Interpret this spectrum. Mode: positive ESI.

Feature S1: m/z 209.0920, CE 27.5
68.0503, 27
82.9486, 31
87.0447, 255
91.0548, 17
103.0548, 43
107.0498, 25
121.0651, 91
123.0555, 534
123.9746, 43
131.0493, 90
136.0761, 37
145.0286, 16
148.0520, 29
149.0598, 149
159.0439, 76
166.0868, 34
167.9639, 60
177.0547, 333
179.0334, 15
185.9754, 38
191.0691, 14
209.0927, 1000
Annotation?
Best ion formula, uncertain: C10H13N2O3+. This spectrum alone may not be enough to confirm it. Confidence 0.73.
Structure candidates for C10H13N2O3 [M]+, most likely first: 0.44 4-(3-carbamoylpyridin-1-ium-1-yl)butanoic acid, NC(=O)c1ccc[n+](CCCC(=O)O)c1; 0.56 other
Assigned peaks: 68.0503: C4H6N+; 87.0447: C4H7O2+; 103.0548: C8H7+; 107.0498: C7H7O+; 121.0651: C8H9O+ (loss of C2H4N2O2); 123.0555: C6H7N2O+ (loss of C4H6O2); 131.0493: C9H7O+ (loss of CH6N2O2); 136.0761: C8H10NO+ (loss of C2H3NO2); 149.0598: C9H9O2+ (loss of CH4N2O); 166.0868: C9H12NO2+ (loss of HNCO); 209.0927: C10H13N2O3+ precursor

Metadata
Species named by the depositors: Coptis chinensis
Acquired on: Q Exactive
Project: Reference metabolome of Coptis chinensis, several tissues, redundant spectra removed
